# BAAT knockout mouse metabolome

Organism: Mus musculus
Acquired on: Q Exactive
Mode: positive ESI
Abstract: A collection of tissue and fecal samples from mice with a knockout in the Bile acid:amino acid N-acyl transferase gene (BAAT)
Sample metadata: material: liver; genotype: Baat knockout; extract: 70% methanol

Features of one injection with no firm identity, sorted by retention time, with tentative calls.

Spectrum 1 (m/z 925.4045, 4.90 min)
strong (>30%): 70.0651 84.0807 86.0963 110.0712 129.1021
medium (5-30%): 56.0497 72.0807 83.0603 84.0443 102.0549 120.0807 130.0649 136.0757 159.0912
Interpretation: Fragments with one fitting formula: 159.0912 C10H11N2+, 136.0757 C8H10NO+, 130.0649 C9H8N+, 129.1021 C6H13N2O+, 120.0807 C8H10N+, 110.0712 C5H8N3+, 102.0549 C4H8NO2+, 86.0963 C5H12N+, 84.0807 C5H10N+, 84.0443 C4H6NO+, 83.0603 C4H7N2+, 72.0807 C4H10N+, 70.0651 C4H8N+, 56.0497 C3H6N+. Commonly read as 120.0807 (phenylalanine immonium), 110.0712 (histidine immonium), 86.0963 (leucine or isoleucine immonium), though other structures fit.

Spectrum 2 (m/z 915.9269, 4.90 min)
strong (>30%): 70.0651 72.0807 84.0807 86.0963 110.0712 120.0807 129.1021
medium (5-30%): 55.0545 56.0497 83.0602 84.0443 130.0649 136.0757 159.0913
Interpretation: Fragments with one fitting formula: 159.0913 C10H11N2+, 136.0757 C8H10NO+, 130.0649 C9H8N+, 129.1021 C6H13N2O+, 120.0807 C8H10N+, 110.0712 C5H8N3+, 86.0963 C5H12N+, 84.0807 C5H10N+, 84.0443 C4H6NO+, 83.0602 C4H7N2+, 72.0807 C4H10N+, 70.0651 C4H8N+, 56.0497 C3H6N+, 55.0545 C4H7+. Commonly read as 136.0757 (tyrosine immonium), 120.0807 (phenylalanine immonium), 110.0712 (histidine immonium), though other structures fit.

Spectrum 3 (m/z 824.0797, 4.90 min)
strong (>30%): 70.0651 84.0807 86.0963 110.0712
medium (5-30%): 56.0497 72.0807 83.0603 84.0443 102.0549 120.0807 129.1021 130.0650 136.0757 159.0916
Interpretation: Fragments with one fitting formula: 159.0916 C10H11N2+, 136.0757 C8H10NO+, 130.0650 C9H8N+, 129.1021 C6H13N2O+, 120.0807 C8H10N+, 110.0712 C5H8N3+, 102.0549 C4H8NO2+, 86.0963 C5H12N+, 84.0807 C5H10N+, 84.0443 C4H6NO+, 83.0603 C4H7N2+, 72.0807 C4H10N+, 70.0651 C4H8N+, 56.0497 C3H6N+. Commonly read as 120.0807 (phenylalanine immonium), 110.0712 (histidine immonium), 86.0963 (leucine or isoleucine immonium), though other structures fit.

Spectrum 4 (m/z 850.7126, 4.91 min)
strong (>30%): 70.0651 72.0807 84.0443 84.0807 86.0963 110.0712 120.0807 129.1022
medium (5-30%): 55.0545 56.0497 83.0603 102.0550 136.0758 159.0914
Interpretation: Fragments with one fitting formula: 159.0914 C10H11N2+, 136.0758 C8H10NO+, 129.1022 C6H13N2O+, 120.0807 C8H10N+, 110.0712 C5H8N3+, 102.0550 C4H8NO2+, 86.0963 C5H12N+, 84.0807 C5H10N+, 84.0443 C4H6NO+, 83.0603 C4H7N2+, 72.0807 C4H10N+, 70.0651 C4H8N+, 56.0497 C3H6N+, 55.0545 C4H7+. Commonly read as 136.0758 (tyrosine immonium), 120.0807 (phenylalanine immonium), 110.0712 (histidine immonium), though other structures fit.

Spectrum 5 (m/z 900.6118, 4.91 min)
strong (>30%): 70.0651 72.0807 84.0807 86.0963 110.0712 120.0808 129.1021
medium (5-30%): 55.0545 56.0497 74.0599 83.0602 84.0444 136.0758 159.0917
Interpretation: Fragments with one fitting formula: 159.0917 C10H11N2+, 136.0758 C8H10NO+, 129.1021 C6H13N2O+, 120.0808 C8H10N+, 110.0712 C5H8N3+, 86.0963 C5H12N+, 84.0807 C5H10N+, 84.0444 C4H6NO+, 83.0602 C4H7N2+, 74.0599 C3H8NO+, 72.0807 C4H10N+, 70.0651 C4H8N+, 56.0497 C3H6N+, 55.0545 C4H7+. Commonly read as 136.0758 (tyrosine immonium), 120.0808 (phenylalanine immonium), 110.0712 (histidine immonium), though other structures fit.

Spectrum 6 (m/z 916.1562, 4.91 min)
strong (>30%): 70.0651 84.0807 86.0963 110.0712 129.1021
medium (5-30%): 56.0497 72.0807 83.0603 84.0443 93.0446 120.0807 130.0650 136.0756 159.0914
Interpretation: Fragments with one fitting formula: 159.0914 C10H11N2+, 136.0756 C8H10NO+, 130.0650 C9H8N+, 129.1021 C6H13N2O+, 120.0807 C8H10N+, 110.0712 C5H8N3+, 93.0446 C5H5N2+, 86.0963 C5H12N+, 84.0807 C5H10N+, 84.0443 C4H6NO+, 83.0603 C4H7N2+, 72.0807 C4H10N+, 70.0651 C4H8N+, 56.0497 C3H6N+. Commonly read as 136.0756 (tyrosine immonium), 120.0807 (phenylalanine immonium), 110.0712 (histidine immonium), though other structures fit.

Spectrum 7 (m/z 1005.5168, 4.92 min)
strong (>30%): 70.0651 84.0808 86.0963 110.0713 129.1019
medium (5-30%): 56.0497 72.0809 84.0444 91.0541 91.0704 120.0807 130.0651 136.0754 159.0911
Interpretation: Fragments with one fitting formula: 159.0911 C10H11N2+, 130.0651 C9H8N+, 120.0807 C8H10N+, 110.0713 C5H8N3+, 91.0541 C7H7+, 86.0963 C5H12N+, 84.0808 C5H10N+, 84.0444 C4H6NO+, 72.0809 C4H10N+, 70.0651 C4H8N+, 56.0497 C3H6N+. Commonly read as 120.0807 (phenylalanine immonium), 110.0713 (histidine immonium), 86.0963 (leucine or isoleucine immonium), though other structures fit.

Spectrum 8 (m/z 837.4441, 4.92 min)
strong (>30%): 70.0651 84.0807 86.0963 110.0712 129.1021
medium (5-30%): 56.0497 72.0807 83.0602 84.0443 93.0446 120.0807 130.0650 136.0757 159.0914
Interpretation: Fragments with one fitting formula: 159.0914 C10H11N2+, 136.0757 C8H10NO+, 130.0650 C9H8N+, 129.1021 C6H13N2O+, 120.0807 C8H10N+, 110.0712 C5H8N3+, 93.0446 C5H5N2+, 86.0963 C5H12N+, 84.0807 C5H10N+, 84.0443 C4H6NO+, 83.0602 C4H7N2+, 72.0807 C4H10N+, 70.0651 C4H8N+, 56.0497 C3H6N+. Commonly read as 120.0807 (phenylalanine immonium), 110.0712 (histidine immonium), 86.0963 (leucine or isoleucine immonium), though other structures fit.

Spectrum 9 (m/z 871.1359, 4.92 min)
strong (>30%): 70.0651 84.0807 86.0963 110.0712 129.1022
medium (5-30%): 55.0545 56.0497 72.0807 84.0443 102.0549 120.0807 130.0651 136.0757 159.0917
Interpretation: Fragments with one fitting formula: 159.0917 C10H11N2+, 136.0757 C8H10NO+, 130.0651 C9H8N+, 129.1022 C6H13N2O+, 120.0807 C8H10N+, 110.0712 C5H8N3+, 102.0549 C4H8NO2+, 86.0963 C5H12N+, 84.0807 C5H10N+, 84.0443 C4H6NO+, 72.0807 C4H10N+, 70.0651 C4H8N+, 56.0497 C3H6N+, 55.0545 C4H7+. Commonly read as 136.0757 (tyrosine immonium), 120.0807 (phenylalanine immonium), 110.0712 (histidine immonium), though other structures fit.

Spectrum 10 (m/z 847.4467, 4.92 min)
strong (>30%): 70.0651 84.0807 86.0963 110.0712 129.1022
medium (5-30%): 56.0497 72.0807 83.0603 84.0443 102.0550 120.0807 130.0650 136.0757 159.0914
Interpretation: Fragments with one fitting formula: 159.0914 C10H11N2+, 136.0757 C8H10NO+, 130.0650 C9H8N+, 129.1022 C6H13N2O+, 120.0807 C8H10N+, 110.0712 C5H8N3+, 102.0550 C4H8NO2+, 86.0963 C5H12N+, 84.0807 C5H10N+, 84.0443 C4H6NO+, 83.0603 C4H7N2+, 72.0807 C4H10N+, 70.0651 C4H8N+, 56.0497 C3H6N+. Commonly read as 120.0807 (phenylalanine immonium), 110.0712 (histidine immonium), 86.0963 (leucine or isoleucine immonium), though other structures fit.

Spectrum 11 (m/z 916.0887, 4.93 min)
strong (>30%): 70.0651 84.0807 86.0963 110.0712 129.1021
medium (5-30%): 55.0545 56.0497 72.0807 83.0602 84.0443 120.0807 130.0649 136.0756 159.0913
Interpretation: Fragments with one fitting formula: 159.0913 C10H11N2+, 136.0756 C8H10NO+, 130.0649 C9H8N+, 129.1021 C6H13N2O+, 120.0807 C8H10N+, 110.0712 C5H8N3+, 86.0963 C5H12N+, 84.0807 C5H10N+, 84.0443 C4H6NO+, 83.0602 C4H7N2+, 72.0807 C4H10N+, 70.0651 C4H8N+, 56.0497 C3H6N+, 55.0545 C4H7+. Commonly read as 136.0756 (tyrosine immonium), 120.0807 (phenylalanine immonium), 110.0712 (histidine immonium), though other structures fit.

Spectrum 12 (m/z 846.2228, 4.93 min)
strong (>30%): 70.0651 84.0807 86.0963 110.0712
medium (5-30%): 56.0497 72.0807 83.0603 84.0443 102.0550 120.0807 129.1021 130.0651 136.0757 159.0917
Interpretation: Fragments with one fitting formula: 159.0917 C10H11N2+, 136.0757 C8H10NO+, 130.0651 C9H8N+, 129.1021 C6H13N2O+, 120.0807 C8H10N+, 110.0712 C5H8N3+, 102.0550 C4H8NO2+, 86.0963 C5H12N+, 84.0807 C5H10N+, 84.0443 C4H6NO+, 83.0603 C4H7N2+, 72.0807 C4H10N+, 70.0651 C4H8N+, 56.0497 C3H6N+. Commonly read as 120.0807 (phenylalanine immonium), 110.0712 (histidine immonium), 86.0963 (leucine or isoleucine immonium), though other structures fit.

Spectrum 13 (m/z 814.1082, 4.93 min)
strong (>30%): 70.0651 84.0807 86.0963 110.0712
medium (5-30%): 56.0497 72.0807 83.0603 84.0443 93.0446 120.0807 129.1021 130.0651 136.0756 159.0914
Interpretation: Fragments with one fitting formula: 159.0914 C10H11N2+, 136.0756 C8H10NO+, 130.0651 C9H8N+, 129.1021 C6H13N2O+, 120.0807 C8H10N+, 110.0712 C5H8N3+, 93.0446 C5H5N2+, 86.0963 C5H12N+, 84.0807 C5H10N+, 84.0443 C4H6NO+, 83.0603 C4H7N2+, 72.0807 C4H10N+, 70.0651 C4H8N+, 56.0497 C3H6N+. Commonly read as 120.0807 (phenylalanine immonium), 110.0712 (histidine immonium), 86.0963 (leucine or isoleucine immonium), though other structures fit.

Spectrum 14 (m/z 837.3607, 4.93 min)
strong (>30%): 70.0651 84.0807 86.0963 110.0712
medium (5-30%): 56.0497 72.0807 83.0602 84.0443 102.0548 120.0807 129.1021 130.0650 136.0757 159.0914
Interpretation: Fragments with one fitting formula: 159.0914 C10H11N2+, 136.0757 C8H10NO+, 130.0650 C9H8N+, 129.1021 C6H13N2O+, 120.0807 C8H10N+, 110.0712 C5H8N3+, 102.0548 C4H8NO2+, 86.0963 C5H12N+, 84.0807 C5H10N+, 84.0443 C4H6NO+, 83.0602 C4H7N2+, 72.0807 C4H10N+, 70.0651 C4H8N+, 56.0497 C3H6N+. Commonly read as 120.0807 (phenylalanine immonium), 110.0712 (histidine immonium), 86.0963 (leucine or isoleucine immonium), though other structures fit.

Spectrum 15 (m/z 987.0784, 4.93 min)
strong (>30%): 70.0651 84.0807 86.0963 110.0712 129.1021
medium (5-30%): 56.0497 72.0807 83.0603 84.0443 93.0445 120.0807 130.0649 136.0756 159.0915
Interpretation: Fragments with one fitting formula: 159.0915 C10H11N2+, 136.0756 C8H10NO+, 130.0649 C9H8N+, 129.1021 C6H13N2O+, 120.0807 C8H10N+, 110.0712 C5H8N3+, 93.0445 C5H5N2+, 86.0963 C5H12N+, 84.0807 C5H10N+, 84.0443 C4H6NO+, 83.0603 C4H7N2+, 72.0807 C4H10N+, 70.0651 C4H8N+, 56.0497 C3H6N+. Commonly read as 136.0756 (tyrosine immonium), 120.0807 (phenylalanine immonium), 110.0712 (histidine immonium), though other structures fit.

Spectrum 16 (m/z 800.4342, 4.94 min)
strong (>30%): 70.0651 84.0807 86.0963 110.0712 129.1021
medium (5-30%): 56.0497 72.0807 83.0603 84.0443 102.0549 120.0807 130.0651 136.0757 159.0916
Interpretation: Fragments with one fitting formula: 159.0916 C10H11N2+, 136.0757 C8H10NO+, 130.0651 C9H8N+, 129.1021 C6H13N2O+, 120.0807 C8H10N+, 110.0712 C5H8N3+, 102.0549 C4H8NO2+, 86.0963 C5H12N+, 84.0807 C5H10N+, 84.0443 C4H6NO+, 83.0603 C4H7N2+, 72.0807 C4H10N+, 70.0651 C4H8N+, 56.0497 C3H6N+. Commonly read as 120.0807 (phenylalanine immonium), 110.0712 (histidine immonium), 86.0963 (leucine or isoleucine immonium), though other structures fit.

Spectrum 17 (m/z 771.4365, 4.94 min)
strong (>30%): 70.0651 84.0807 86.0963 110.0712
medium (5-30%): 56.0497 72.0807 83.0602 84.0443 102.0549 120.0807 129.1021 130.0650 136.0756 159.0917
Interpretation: Fragments with one fitting formula: 159.0917 C10H11N2+, 136.0756 C8H10NO+, 130.0650 C9H8N+, 129.1021 C6H13N2O+, 120.0807 C8H10N+, 110.0712 C5H8N3+, 102.0549 C4H8NO2+, 86.0963 C5H12N+, 84.0807 C5H10N+, 84.0443 C4H6NO+, 83.0602 C4H7N2+, 72.0807 C4H10N+, 70.0651 C4H8N+, 56.0497 C3H6N+. Commonly read as 120.0807 (phenylalanine immonium), 110.0712 (histidine immonium), 86.0963 (leucine or isoleucine immonium), though other structures fit.

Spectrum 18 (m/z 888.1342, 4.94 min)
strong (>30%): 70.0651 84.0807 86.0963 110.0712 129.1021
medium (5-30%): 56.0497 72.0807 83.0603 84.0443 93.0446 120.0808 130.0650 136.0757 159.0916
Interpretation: Fragments with one fitting formula: 159.0916 C10H11N2+, 136.0757 C8H10NO+, 130.0650 C9H8N+, 129.1021 C6H13N2O+, 120.0808 C8H10N+, 110.0712 C5H8N3+, 93.0446 C5H5N2+, 86.0963 C5H12N+, 84.0807 C5H10N+, 84.0443 C4H6NO+, 83.0603 C4H7N2+, 72.0807 C4H10N+, 70.0651 C4H8N+, 56.0497 C3H6N+. Commonly read as 120.0808 (phenylalanine immonium), 110.0712 (histidine immonium), 86.0963 (leucine or isoleucine immonium), though other structures fit.

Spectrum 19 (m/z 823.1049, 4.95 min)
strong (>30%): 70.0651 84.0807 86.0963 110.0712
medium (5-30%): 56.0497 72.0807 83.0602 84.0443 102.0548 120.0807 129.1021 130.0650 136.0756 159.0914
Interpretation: Fragments with one fitting formula: 159.0914 C10H11N2+, 136.0756 C8H10NO+, 130.0650 C9H8N+, 129.1021 C6H13N2O+, 120.0807 C8H10N+, 110.0712 C5H8N3+, 102.0548 C4H8NO2+, 86.0963 C5H12N+, 84.0807 C5H10N+, 84.0443 C4H6NO+, 83.0602 C4H7N2+, 72.0807 C4H10N+, 70.0651 C4H8N+, 56.0497 C3H6N+. Commonly read as 120.0807 (phenylalanine immonium), 110.0712 (histidine immonium), 86.0963 (leucine or isoleucine immonium), though other structures fit.

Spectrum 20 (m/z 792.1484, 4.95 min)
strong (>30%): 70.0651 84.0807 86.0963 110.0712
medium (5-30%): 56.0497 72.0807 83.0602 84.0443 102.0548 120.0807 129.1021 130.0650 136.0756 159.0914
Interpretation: Fragments with one fitting formula: 159.0914 C10H11N2+, 136.0756 C8H10NO+, 130.0650 C9H8N+, 129.1021 C6H13N2O+, 120.0807 C8H10N+, 110.0712 C5H8N3+, 102.0548 C4H8NO2+, 86.0963 C5H12N+, 84.0807 C5H10N+, 84.0443 C4H6NO+, 83.0602 C4H7N2+, 72.0807 C4H10N+, 70.0651 C4H8N+, 56.0497 C3H6N+. Commonly read as 136.0756 (tyrosine immonium), 120.0807 (phenylalanine immonium), 110.0712 (histidine immonium), though other structures fit.

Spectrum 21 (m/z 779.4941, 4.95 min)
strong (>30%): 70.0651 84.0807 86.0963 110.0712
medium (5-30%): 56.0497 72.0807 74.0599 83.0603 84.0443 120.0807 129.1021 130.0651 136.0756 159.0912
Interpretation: Fragments with one fitting formula: 159.0912 C10H11N2+, 136.0756 C8H10NO+, 130.0651 C9H8N+, 129.1021 C6H13N2O+, 120.0807 C8H10N+, 110.0712 C5H8N3+, 86.0963 C5H12N+, 84.0807 C5H10N+, 84.0443 C4H6NO+, 83.0603 C4H7N2+, 74.0599 C3H8NO+, 72.0807 C4H10N+, 70.0651 C4H8N+, 56.0497 C3H6N+. Commonly read as 136.0756 (tyrosine immonium), 120.0807 (phenylalanine immonium), 110.0712 (histidine immonium), though other structures fit.

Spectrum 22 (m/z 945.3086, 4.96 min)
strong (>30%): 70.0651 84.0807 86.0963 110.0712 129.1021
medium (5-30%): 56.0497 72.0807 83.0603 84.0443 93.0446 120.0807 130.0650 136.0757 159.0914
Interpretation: Fragments with one fitting formula: 159.0914 C10H11N2+, 136.0757 C8H10NO+, 130.0650 C9H8N+, 129.1021 C6H13N2O+, 120.0807 C8H10N+, 110.0712 C5H8N3+, 93.0446 C5H5N2+, 86.0963 C5H12N+, 84.0807 C5H10N+, 84.0443 C4H6NO+, 83.0603 C4H7N2+, 72.0807 C4H10N+, 70.0651 C4H8N+, 56.0497 C3H6N+. Commonly read as 136.0757 (tyrosine immonium), 120.0807 (phenylalanine immonium), 110.0712 (histidine immonium), though other structures fit.

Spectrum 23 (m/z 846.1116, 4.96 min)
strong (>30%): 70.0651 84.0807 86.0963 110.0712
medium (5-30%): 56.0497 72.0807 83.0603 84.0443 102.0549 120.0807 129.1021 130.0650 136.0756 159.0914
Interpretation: Fragments with one fitting formula: 159.0914 C10H11N2+, 136.0756 C8H10NO+, 130.0650 C9H8N+, 129.1021 C6H13N2O+, 120.0807 C8H10N+, 110.0712 C5H8N3+, 102.0549 C4H8NO2+, 86.0963 C5H12N+, 84.0807 C5H10N+, 84.0443 C4H6NO+, 83.0603 C4H7N2+, 72.0807 C4H10N+, 70.0651 C4H8N+, 56.0497 C3H6N+. Commonly read as 120.0807 (phenylalanine immonium), 110.0712 (histidine immonium), 86.0963 (leucine or isoleucine immonium), though other structures fit.

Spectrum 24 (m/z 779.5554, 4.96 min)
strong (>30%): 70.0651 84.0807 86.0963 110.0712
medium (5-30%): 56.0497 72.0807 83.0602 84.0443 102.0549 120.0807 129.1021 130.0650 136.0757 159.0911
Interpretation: Fragments with one fitting formula: 159.0911 C10H11N2+, 136.0757 C8H10NO+, 130.0650 C9H8N+, 129.1021 C6H13N2O+, 120.0807 C8H10N+, 110.0712 C5H8N3+, 102.0549 C4H8NO2+, 86.0963 C5H12N+, 84.0807 C5H10N+, 84.0443 C4H6NO+, 83.0602 C4H7N2+, 72.0807 C4H10N+, 70.0651 C4H8N+, 56.0497 C3H6N+. Commonly read as 120.0807 (phenylalanine immonium), 110.0712 (histidine immonium), 86.0963 (leucine or isoleucine immonium), though other structures fit.

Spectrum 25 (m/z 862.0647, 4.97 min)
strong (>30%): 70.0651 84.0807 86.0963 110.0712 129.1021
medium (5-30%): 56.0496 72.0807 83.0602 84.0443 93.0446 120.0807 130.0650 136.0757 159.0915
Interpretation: Fragments with one fitting formula: 159.0915 C10H11N2+, 136.0757 C8H10NO+, 130.0650 C9H8N+, 129.1021 C6H13N2O+, 120.0807 C8H10N+, 110.0712 C5H8N3+, 93.0446 C5H5N2+, 86.0963 C5H12N+, 84.0807 C5H10N+, 84.0443 C4H6NO+, 83.0602 C4H7N2+, 72.0807 C4H10N+, 70.0651 C4H8N+, 56.0496 C3H6N+. Commonly read as 120.0807 (phenylalanine immonium), 110.0712 (histidine immonium), 86.0963 (leucine or isoleucine immonium), though other structures fit.

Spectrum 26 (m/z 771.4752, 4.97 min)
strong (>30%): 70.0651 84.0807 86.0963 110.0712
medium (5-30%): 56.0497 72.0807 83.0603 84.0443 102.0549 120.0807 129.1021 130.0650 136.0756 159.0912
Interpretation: Fragments with one fitting formula: 159.0912 C10H11N2+, 136.0756 C8H10NO+, 130.0650 C9H8N+, 129.1021 C6H13N2O+, 120.0807 C8H10N+, 110.0712 C5H8N3+, 102.0549 C4H8NO2+, 86.0963 C5H12N+, 84.0807 C5H10N+, 84.0443 C4H6NO+, 83.0603 C4H7N2+, 72.0807 C4H10N+, 70.0651 C4H8N+, 56.0497 C3H6N+. Commonly read as 120.0807 (phenylalanine immonium), 110.0712 (histidine immonium), 86.0963 (leucine or isoleucine immonium), though other structures fit.

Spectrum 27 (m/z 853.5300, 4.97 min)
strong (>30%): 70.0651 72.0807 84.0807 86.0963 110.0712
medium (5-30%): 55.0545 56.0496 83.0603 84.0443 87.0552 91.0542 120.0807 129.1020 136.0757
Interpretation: Fragments with one fitting formula: 136.0757 C8H10NO+, 129.1020 C6H13N2O+, 120.0807 C8H10N+, 110.0712 C5H8N3+, 91.0542 C7H7+, 87.0552 C3H7N2O+, 86.0963 C5H12N+, 84.0807 C5H10N+, 84.0443 C4H6NO+, 83.0603 C4H7N2+, 72.0807 C4H10N+, 70.0651 C4H8N+, 56.0496 C3H6N+, 55.0545 C4H7+. Commonly read as 136.0757 (tyrosine immonium), 120.0807 (phenylalanine immonium), 110.0712 (histidine immonium), though other structures fit.

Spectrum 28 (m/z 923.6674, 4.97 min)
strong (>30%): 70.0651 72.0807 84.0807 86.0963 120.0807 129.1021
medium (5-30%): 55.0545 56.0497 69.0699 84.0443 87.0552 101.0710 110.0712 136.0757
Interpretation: Fragments with one fitting formula: 136.0757 C8H10NO+, 129.1021 C6H13N2O+, 120.0807 C8H10N+, 110.0712 C5H8N3+, 101.0710 C4H9N2O+, 87.0552 C3H7N2O+, 86.0963 C5H12N+, 84.0807 C5H10N+, 84.0443 C4H6NO+, 72.0807 C4H10N+, 70.0651 C4H8N+, 69.0699 C5H9+, 56.0497 C3H6N+, 55.0545 C4H7+. Commonly read as 136.0757 (tyrosine immonium), 120.0807 (phenylalanine immonium), 110.0712 (histidine immonium), though other structures fit.

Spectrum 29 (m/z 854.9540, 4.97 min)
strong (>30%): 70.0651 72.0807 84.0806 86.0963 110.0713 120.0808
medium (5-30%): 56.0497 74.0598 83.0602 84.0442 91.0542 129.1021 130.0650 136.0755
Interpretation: Fragments with one fitting formula: 136.0755 C8H10NO+, 130.0650 C9H8N+, 129.1021 C6H13N2O+, 120.0808 C8H10N+, 110.0713 C5H8N3+, 91.0542 C7H7+, 86.0963 C5H12N+, 84.0806 C5H10N+, 84.0442 C4H6NO+, 83.0602 C4H7N2+, 74.0598 C3H8NO+, 72.0807 C4H10N+, 70.0651 C4H8N+, 56.0497 C3H6N+. Commonly read as 136.0755 (tyrosine immonium), 120.0808 (phenylalanine immonium), 110.0713 (histidine immonium), though other structures fit.
